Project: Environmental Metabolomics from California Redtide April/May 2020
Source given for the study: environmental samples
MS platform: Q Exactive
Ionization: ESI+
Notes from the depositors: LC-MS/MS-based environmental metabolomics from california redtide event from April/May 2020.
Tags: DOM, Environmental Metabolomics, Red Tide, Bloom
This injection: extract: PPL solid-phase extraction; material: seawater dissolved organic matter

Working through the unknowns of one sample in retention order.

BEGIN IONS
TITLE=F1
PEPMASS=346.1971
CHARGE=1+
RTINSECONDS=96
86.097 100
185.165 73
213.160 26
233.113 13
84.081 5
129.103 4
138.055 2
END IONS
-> C15H28N3O6+; most likely C15H27N3O6 as [M+H]+. No structure assigned. Class: Polypeptides.
Chance of each structure for C15H27N3O6 [M+H]+: Leu-Val-Asp, CC(C)CC(N)C(=O)NC(C(=O)NC(CC(=O)O)C(=O)O)C(C)C 0.30; Ile-Val-Asp, CCC(C)C(N)C(=O)NC(C(=O)NC(CC(=O)O)C(=O)O)C(C)C 0.10; not listed 0.60
Peak formulas, by exact mass: 233.113: C9H17N2O5+ (loss of C6H11NO); 213.160: C11H21N2O2+ (loss of C4H7NO4); 185.165: C10H21N2O+ (loss of C5H7NO5); 129.103: C6H13N2O+; 86.097: C5H12N+; 84.081: C5H10N+

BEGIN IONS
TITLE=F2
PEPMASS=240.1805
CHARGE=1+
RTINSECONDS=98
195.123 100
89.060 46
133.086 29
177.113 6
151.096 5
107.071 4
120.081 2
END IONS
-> [M+NH4]+ of C10H22O5, probably 3,6,9,12-Tetraoxatetradecan-1-ol, CCOCCOCCOCCOCCO. Class: Organooxygen compounds.
Chance of each structure for C10H22O5 [M+NH4]+: 3,6,9,12-Tetraoxatetradecan-1-ol, CCOCCOCCOCCOCCO 0.73; not listed 0.27
Peak formulas, by exact mass: 195.123: C8H19O5+ (loss of C2H7N); 177.113: C8H17O4+ (loss of C2H9NO); 151.096: C6H15O4+ from *OCCOCCOCCO; 89.060: C4H9O2+ (loss of C6H17NO3)

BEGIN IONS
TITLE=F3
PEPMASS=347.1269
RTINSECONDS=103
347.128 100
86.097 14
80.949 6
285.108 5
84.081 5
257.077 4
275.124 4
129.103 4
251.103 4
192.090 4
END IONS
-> Fragments with one fitting formula: 129.103 C6H13N2O+, 86.097 C5H12N+, 84.081 C5H10N+. Often a marker: 86.097 (leucine or isoleucine immonium), 84.081 (lysine or pipecolate immonium); isomers are possible. No formula scored well. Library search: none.

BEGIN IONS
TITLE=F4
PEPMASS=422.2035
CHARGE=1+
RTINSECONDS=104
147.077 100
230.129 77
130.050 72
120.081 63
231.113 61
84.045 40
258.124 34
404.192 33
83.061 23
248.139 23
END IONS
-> [M+H]+ of C19H27N5O6; probably Gln-Phe-Gln, NC(=O)CCC(N)C(=O)NC(Cc1ccccc1)C(=O)NC(CCC(N)=O)C(=O)O or a near isomer. Class: Polypeptides.
Chance of each structure for C19H27N5O6 [M+H]+: Gln-Phe-Gln, NC(=O)CCC(N)C(=O)NC(Cc1ccccc1)C(=O)NC(CCC(N)=O)C(=O)O 0.72; not listed 0.28
Peak formulas, by exact mass: 404.192: C19H26N5O5+ (loss of H2O); 258.124: C14H16N3O2+ (loss of C5H12N2O4); 248.139: C13H18N3O2+ (loss of C6H10N2O4); 231.113: C13H15N2O2+ (loss of C6H13N3O4); 230.129: C13H16N3O+ (loss of C6H12N2O5); 147.077: C5H11N2O3+; 130.050: C5H8NO3+; 120.081: C8H10N+; 84.045: C4H6NO+; 83.061: C4H7N2+

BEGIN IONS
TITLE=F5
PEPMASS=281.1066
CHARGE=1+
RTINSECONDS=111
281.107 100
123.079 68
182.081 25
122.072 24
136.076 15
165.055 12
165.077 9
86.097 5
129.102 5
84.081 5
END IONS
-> Tentative composition C12H17N4O2S+.
Chance of each structure for C12H16N4O2S [M+H]+: Cc1ncc(Cn2c(C)c(CCO)sc2=O)c(N)n1 0.44; not listed 0.56
Peak formulas, by exact mass: 281.107: precursor; 165.077: C7H9N4O+ (loss of C5H8OS); 136.076: C8H10NO+ (loss of C4H7N3OS); 129.102: C6H13N2O+ (loss of C6H4N2OS); 123.079: C6H9N3+•; 122.072: C6H8N3+ (loss of C6H9NO2S); 86.097: C5H12N+ (loss of C7H5N3O2S); 84.081: C5H10N+ (loss of C7H7N3O2S)

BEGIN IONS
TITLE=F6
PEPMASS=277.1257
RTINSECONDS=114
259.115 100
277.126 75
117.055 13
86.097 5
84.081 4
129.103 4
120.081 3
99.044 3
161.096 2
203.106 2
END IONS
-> Losses from the precursor: H2O to 259.115. Tentative formulas, best first: C16H21O2S+ (score 0.28, explains 53%). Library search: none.

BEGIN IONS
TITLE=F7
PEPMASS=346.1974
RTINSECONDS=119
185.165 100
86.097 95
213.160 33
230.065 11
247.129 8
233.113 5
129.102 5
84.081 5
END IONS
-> C15H28N3O6+; most likely C15H27N3O6 as [M+H]+. No structure assigned. Class: Polypeptides.
Chance of each structure for C15H27N3O6 [M+H]+: Leu-Val-Asp, CC(C)CC(N)C(=O)NC(C(=O)NC(CC(=O)O)C(=O)O)C(C)C 0.30; Ile-Val-Asp, CCC(C)C(N)C(=O)NC(C(=O)NC(CC(=O)O)C(=O)O)C(C)C 0.10; not listed 0.60
Peak formulas, by exact mass: 247.129: C10H19N2O5+ (loss of C5H9NO); 233.113: C9H17N2O5+ (loss of C6H11NO); 213.160: C11H21N2O2+ (loss of C4H7NO4); 185.165: C10H21N2O+ (loss of C5H7NO5); 129.102: C6H13N2O+; 86.097: C5H12N+; 84.081: C5H10N+

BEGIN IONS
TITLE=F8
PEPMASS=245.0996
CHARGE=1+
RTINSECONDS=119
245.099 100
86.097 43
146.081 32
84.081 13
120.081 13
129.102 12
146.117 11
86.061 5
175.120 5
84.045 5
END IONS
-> Fragments with one fitting formula: 129.102 C6H13N2O+, 120.081 C8H10N+, 86.097 C5H12N+, 86.061 C4H8NO+, 84.081 C5H10N+, 84.045 C4H6NO+. Often a marker: 120.081 (phenylalanine immonium), 86.097 (leucine or isoleucine immonium), 84.081 (lysine or pipecolate immonium); isomers are possible. No formula scored well. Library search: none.

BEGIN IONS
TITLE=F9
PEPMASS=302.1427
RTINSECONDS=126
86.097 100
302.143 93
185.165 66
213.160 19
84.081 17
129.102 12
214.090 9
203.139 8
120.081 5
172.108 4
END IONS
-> Fragments with one fitting formula: 120.081 C8H10N+, 86.097 C5H12N+, 84.081 C5H10N+. Often a marker: 86.097 (leucine or isoleucine immonium), 84.081 (lysine or pipecolate immonium); isomers are possible. No formula scored well. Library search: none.

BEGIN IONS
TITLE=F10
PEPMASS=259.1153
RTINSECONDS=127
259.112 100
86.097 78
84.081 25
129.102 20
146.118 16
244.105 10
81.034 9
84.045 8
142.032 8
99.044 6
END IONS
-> Fragments with one fitting formula: 129.102 C6H13N2O+, 86.097 C5H12N+, 84.081 C5H10N+, 84.045 C4H6NO+, 81.034 C5H5O+. Often a marker: 86.097 (leucine or isoleucine immonium), 84.081 (lysine or pipecolate immonium); isomers are possible. No formula scored well. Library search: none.

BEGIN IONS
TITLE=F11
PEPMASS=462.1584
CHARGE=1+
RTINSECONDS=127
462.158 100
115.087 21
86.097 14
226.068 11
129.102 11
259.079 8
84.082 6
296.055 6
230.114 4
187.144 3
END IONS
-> Ion formula C17H29NNaO12+; adduct and structure open. A better scan would help confirm this.

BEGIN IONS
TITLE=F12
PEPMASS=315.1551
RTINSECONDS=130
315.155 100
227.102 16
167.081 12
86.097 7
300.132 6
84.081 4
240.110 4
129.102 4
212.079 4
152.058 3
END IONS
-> Tentative composition C14H23N2O6+.
Peak formulas, by exact mass: 315.155: precursor; 300.132: C13H20N2O6+•; 240.110: C11H16N2O4+•; 227.102: C10H15N2O4+ (loss of C4H8O2); 212.079: C9H12N2O4+•; 167.081: C8H11N2O2+ (loss of C6H12O4); 152.058: C7H8N2O2+•; 129.102: C6H13N2O+ (loss of C8H10O5); 86.097: C5H12N+; 84.081: C5H10N+

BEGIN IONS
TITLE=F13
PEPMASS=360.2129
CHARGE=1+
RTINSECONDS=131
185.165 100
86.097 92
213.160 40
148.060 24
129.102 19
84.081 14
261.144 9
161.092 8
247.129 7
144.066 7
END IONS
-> Tentatively Ile-Val-Glu, CCC(C)C(N)C(=O)NC(C(=O)NC(CCC(=O)O)C(=O)O)C(C)C or a related isomer (C16H29N3O6, [M+H]+). Class: Polypeptides.
Chance of each structure for C16H29N3O6 [M+H]+: Leu-Val-Glu, CC(C)CC(N)C(=O)NC(C(=O)NC(CCC(=O)O)C(=O)O)C(C)C 0.18; Ile-Val-Glu, CCC(C)C(N)C(=O)NC(C(=O)NC(CCC(=O)O)C(=O)O)C(C)C 0.09; Val-Leu-Glu, CC(C)CC(NC(=O)C(N)C(C)C)C(=O)NC(CCC(=O)O)C(=O)O 0.04; not listed 0.69
Peak formulas, by exact mass: 261.144: C11H21N2O5+ (loss of C5H9NO); 247.129: C10H19N2O5+ (loss of C6H11NO); 213.160: C11H21N2O2+ (loss of C5H9NO4); 185.165: C10H21N2O+ (loss of C6H9NO5); 161.092: C6H13N2O3+ (loss of C10H17NO3); 148.060: C5H10NO4+; 144.066: C6H10NO3+; 129.102: C6H13N2O+; 86.097: C5H12N+; 84.081: C5H10N+

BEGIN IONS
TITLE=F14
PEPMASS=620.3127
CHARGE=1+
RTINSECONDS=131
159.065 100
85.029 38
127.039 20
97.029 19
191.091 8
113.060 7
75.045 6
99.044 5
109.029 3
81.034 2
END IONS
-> Tentative formulas, best first: C25H50NO16+ (score 0.61, explains 94%); C36H47NO6P+ (score 0.20, explains 98%). Top candidate: [M+NH4]+ of C25H46O16. If C25H50NO16+: assigned ions: 191.091 C8H15O5+, 159.065 C7H11O4+, 127.039 C6H7O3+, 113.060 C6H9O2+, 99.044 C5H7O2+, 97.029 C5H5O2+, 85.029 C4H5O2+, 75.045 C3H7O2+. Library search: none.

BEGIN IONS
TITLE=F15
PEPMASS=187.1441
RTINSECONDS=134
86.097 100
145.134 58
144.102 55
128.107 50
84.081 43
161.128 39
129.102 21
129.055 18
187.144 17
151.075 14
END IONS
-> C9H19N2O2+; most likely C9H18N2O2 as [M+H]+. No structure assigned.
Chance of each structure for C9H18N2O2 [M+H]+: N-(5-acetamidopentyl)acetamide, CC(=O)NCCCCCNC(C)=O 0.27; not listed 0.73
Peak formulas, by exact mass: 187.144: precursor; 161.128: C7H17N2O2+ (loss of C2H2); 145.134: C7H17N2O+ (loss of C2H2O); 144.102: C7H14NO2+ (loss of C2H5N); 129.102: C6H13N2O+ (loss of C3H6O); 128.107: C7H14NO+ (loss of C2H5NO); 86.097: C5H12N+ (loss of C4H7NO2); 84.081: C5H10N+ (loss of C4H9NO2)

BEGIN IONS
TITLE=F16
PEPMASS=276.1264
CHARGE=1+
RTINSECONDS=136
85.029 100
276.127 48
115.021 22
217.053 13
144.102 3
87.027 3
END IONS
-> Tentative composition C12H22NO4S+.
Peak formulas, by exact mass: 276.127: precursor; 217.053: C9H13O4S+ (loss of C3H9N); 115.021: C5H7OS+ (loss of C7H15NO3); 85.029: C4H5O2+ (loss of C8H17NO2S)

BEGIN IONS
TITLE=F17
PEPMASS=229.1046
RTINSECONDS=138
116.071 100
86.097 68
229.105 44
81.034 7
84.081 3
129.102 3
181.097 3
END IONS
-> Fragments with one fitting formula: 86.097 C5H12N+. Often a marker: 86.097 (leucine or isoleucine immonium); isomers are possible. No formula scored well. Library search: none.

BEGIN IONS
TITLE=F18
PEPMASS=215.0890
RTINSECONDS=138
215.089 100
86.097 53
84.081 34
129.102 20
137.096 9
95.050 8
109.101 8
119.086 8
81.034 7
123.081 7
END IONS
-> Fragments with one fitting formula: 84.081 C5H10N+. Often a marker: 84.081 (lysine or pipecolate immonium); isomers are possible. No formula scored well. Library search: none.

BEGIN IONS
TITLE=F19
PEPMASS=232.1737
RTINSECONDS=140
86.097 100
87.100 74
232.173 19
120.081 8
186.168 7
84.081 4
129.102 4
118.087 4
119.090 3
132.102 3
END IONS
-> Tentatively H-Ile-Val-OH, CCC(C)C(N)C(=O)NC(C(=O)O)C(C)C or a related isomer (C11H22N2O3, [M+H]+). Class: Carboxylic acids and derivatives. What was isolated is the M+1 isotope of that ion.

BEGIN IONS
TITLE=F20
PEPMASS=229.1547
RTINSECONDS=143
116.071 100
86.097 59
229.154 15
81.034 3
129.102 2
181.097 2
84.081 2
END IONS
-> Tentatively H-Ile-Pro-OH, CCC(C)C(N)C(=O)N1CCCC1C(=O)O or a related isomer (C11H20N2O3, [M+H]+). Class: Carboxylic acids and derivatives.
Chance of each structure for C11H20N2O3 [M+H]+: H-Ile-Pro-OH, CCC(C)C(N)C(=O)N1CCCC1C(=O)O 0.18; Leucylproline, CC(C)CC(N)C(=O)N1CCCC1C(=O)O 0.14; not listed 0.68
Peak formulas, by exact mass: 229.154: precursor; 116.071: C5H10NO2+ (loss of C6H11NO); 86.097: C5H12N+ (loss of C6H9NO3)

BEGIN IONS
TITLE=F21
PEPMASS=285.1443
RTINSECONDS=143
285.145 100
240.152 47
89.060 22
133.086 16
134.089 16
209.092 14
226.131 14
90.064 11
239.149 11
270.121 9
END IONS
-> C13H21N2O5+; most likely C13H20N2O5 as [M+H]+. No structure assigned. Class: Carboxylic acids and derivatives.
Chance of each structure for C13H20N2O5 [M+H]+: Palythene, CC=CNC1=C(OC)C(=NCC(=O)O)CC(O)(CO)C1 0.19; not listed 0.81
Peak formulas, by exact mass: 285.145: precursor; 270.121: C12H18N2O5+•; 226.131: C11H18N2O3+•; 209.092: C10H13N2O3+ (loss of C3H8O2); 89.060: C4H9O2+ (loss of C9H12N2O3)

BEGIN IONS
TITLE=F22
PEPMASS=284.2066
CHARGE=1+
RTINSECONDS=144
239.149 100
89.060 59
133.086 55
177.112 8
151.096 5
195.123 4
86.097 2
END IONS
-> [M+NH4]+ of C12H26O6; best candidate, uncertain: 3,6,9,12,15-Pentaoxaheptadecan-1-ol, CCOCCOCCOCCOCCOCCO. Class: Organooxygen compounds.
Chance of each structure for C12H26O6 [M+NH4]+: 3,6,9,12,15-Pentaoxaheptadecan-1-ol, CCOCCOCCOCCOCCOCCO 0.55; not listed 0.45
Peak formulas, by exact mass: 239.149: C10H23O6+ (loss of C2H7N); 151.096: C6H15O4+ (loss of C6H15NO2); 89.060: C4H9O2+ (loss of C8H21NO4)

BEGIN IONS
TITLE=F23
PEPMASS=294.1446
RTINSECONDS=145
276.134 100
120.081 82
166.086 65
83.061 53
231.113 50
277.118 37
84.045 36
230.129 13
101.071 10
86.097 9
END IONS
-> Tentatively Gln-Phe, NC(=O)CCC(N)C(=O)NC(Cc1ccccc1)C(=O)O or a related isomer (C14H19N3O4, [M+H]+). Class: Carboxylic acids and derivatives.
Chance of each structure for C14H19N3O4 [M+H]+: Gln-Phe, NC(=O)CCC(N)C(=O)NC(Cc1ccccc1)C(=O)O 0.69; not listed 0.31
Peak formulas, by exact mass: 277.118: C14H17N2O4+ (loss of NH3); 276.134: C14H18N3O3+ (loss of H2O); 231.113: C13H15N2O2+ (loss of CH5NO2); 230.129: C13H16N3O+ (loss of CH2O2 + H2O); 166.086: C9H12NO2+ (loss of C5H8N2O2); 120.081: C8H10N+ (loss of C6H10N2O4); 101.071: C4H9N2O+ (loss of C10H11NO3); 86.097: C5H12N+; 84.045: C4H6NO+; 83.061: C4H7N2+

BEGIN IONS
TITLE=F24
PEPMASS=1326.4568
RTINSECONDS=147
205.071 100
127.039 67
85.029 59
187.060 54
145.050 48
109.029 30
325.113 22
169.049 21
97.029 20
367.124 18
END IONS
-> Fragments with one fitting formula: 127.039 C6H7O3+, 109.029 C6H5O2+, 97.029 C5H5O2+, 85.029 C4H5O2+. No formula scored well. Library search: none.

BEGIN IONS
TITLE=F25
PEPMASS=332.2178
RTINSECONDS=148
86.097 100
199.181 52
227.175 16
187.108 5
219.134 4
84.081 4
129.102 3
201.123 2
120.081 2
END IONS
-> C15H30N3O5+; most likely C15H29N3O5 as [M+H]+. No structure assigned. Class: Polypeptides.
Chance of each structure for C15H29N3O5 [M+H]+: Ile-Ile-Ser, CCC(C)C(N)C(=O)NC(C(=O)NC(CO)C(=O)O)C(C)CC 0.09; Ile-Leu-Ser, CCC(C)C(N)C(=O)NC(CC(C)C)C(=O)NC(CO)C(=O)O 0.08; Leu-Ile-Ser, CCC(C)C(NC(=O)C(N)CC(C)C)C(=O)NC(CO)C(=O)O 0.07; Leu-Leu-Ser, CC(C)CC(N)C(=O)NC(CC(C)C)C(=O)NC(CO)C(=O)O 0.05; not listed 0.71
Peak formulas, by exact mass: 227.175: C12H23N2O2+ (loss of C3H7NO3); 219.134: C9H19N2O4+ (loss of C6H11NO); 199.181: C11H23N2O+ (loss of C4H7NO4); 187.108: C8H15N2O3+ (loss of C7H15NO2); 86.097: C5H12N+

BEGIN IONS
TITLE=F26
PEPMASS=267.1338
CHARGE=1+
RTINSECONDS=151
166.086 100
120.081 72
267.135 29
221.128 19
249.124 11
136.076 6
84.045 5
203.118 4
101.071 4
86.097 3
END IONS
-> [M+H]+ of C13H18N2O4; probably H-Thr-Phe-OH, CC(O)C(N)C(=O)NC(Cc1ccccc1)C(=O)O or a near isomer. Class: Carboxylic acids and derivatives.
Chance of each structure for C13H18N2O4 [M+H]+: H-Thr-Phe-OH, CC(O)C(N)C(=O)NC(Cc1ccccc1)C(=O)O 0.86; not listed 0.14
Peak formulas, by exact mass: 267.135: precursor; 249.124: C13H17N2O3+ (loss of H2O); 221.128: C12H17N2O2+ (loss of CH2O2); 166.086: C9H12NO2+ (loss of C4H7NO2); 136.076: C8H10NO+ (loss of C5H9NO3); 120.081: C8H10N+ (loss of C5H9NO4); 84.045: C4H6NO+ (loss of C9H13NO3)

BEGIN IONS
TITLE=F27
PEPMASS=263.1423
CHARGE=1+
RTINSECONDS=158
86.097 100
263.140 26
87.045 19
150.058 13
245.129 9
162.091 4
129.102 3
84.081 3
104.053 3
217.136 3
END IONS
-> [M+H]+ of C11H22N2O3S; probably Leu-met, CSCCC(NC(=O)C(N)CC(C)C)C(=O)O or a near isomer. Class: Carboxylic acids and derivatives.
Chance of each structure for C11H22N2O3S [M+H]+: Leu-met, CSCCC(NC(=O)C(N)CC(C)C)C(=O)O 0.25; H-Ile-Met-OH, CCC(C)C(N)C(=O)NC(CCSC)C(=O)O 0.07; not listed 0.68
Peak formulas, by exact mass: 263.140: precursor; 150.058: C5H12NO2S+ (loss of C6H11NO); 87.045: C4H7O2+ (loss of C7H16N2OS); 86.097: C5H12N+ (loss of C6H11NO3S)

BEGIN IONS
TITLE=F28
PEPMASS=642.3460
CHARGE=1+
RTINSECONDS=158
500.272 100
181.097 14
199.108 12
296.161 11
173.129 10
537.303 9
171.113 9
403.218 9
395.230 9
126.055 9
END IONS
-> C28H48N7O10+; most likely C28H47N7O10 as [M+H]+. No structure assigned.
Chance of each structure for C28H47N7O10 [M+H]+: CC(N)C(=O)NC(C)C(=O)N1CCCC1C(=O)N1CCCC1C(=O)NC(C(=O)NC(C(=O)NC(CO)C(=O)O)C(C)C)C(C)O (in silico) 0.13; not listed 0.87
Peak formulas, by exact mass: 537.303: C25H41N6O7+ (loss of C3H7NO3); 500.272: C22H38N5O8+ (loss of C6H10N2O2); 403.218: C17H31N4O7+; 395.230: C19H31N4O5+; 296.161: C14H22N3O4+; 199.108: C9H15N2O3+; 181.097: C9H13N2O2+; 173.129: C8H17N2O2+; 171.113: C8H15N2O2+; 126.055: C6H8NO2+

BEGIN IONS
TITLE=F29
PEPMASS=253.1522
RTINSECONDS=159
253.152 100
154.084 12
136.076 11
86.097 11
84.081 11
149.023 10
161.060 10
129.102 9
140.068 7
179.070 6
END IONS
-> [M+Na]+ of C11H22N2O3; probably H-Ile-Val-OH, CCC(C)C(N)C(=O)NC(C(=O)O)C(C)C or a near isomer. Class: Carboxylic acids and derivatives. Another ion of the same compound would help confirm this.
Peak formulas, by exact mass: 253.152: precursor; 154.084: C6H13NNaO2+ (loss of C5H9NO); 140.068: C5H11NNaO2+ (loss of C6H11NO); 136.076: C8H10NO+ (loss of C3H12NNaO2); 129.102: C6H13N2O+ (loss of C5H9NaO2); 86.097: C5H12N+ (loss of C6H10NNaO3); 84.081: C5H10N+ (loss of C6H12NNaO3)

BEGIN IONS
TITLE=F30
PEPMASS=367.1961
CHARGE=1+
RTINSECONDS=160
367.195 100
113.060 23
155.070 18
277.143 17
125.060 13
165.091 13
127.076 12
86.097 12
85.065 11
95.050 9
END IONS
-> Fragments with one fitting formula: 155.070 C8H11O3+, 127.076 C7H11O2+, 125.060 C7H9O2+, 113.060 C6H9O2+, 95.050 C6H7O+, 86.097 C5H12N+, 85.065 C5H9O+. Often a marker: 86.097 (leucine or isoleucine immonium); isomers are possible. No formula scored well. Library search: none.
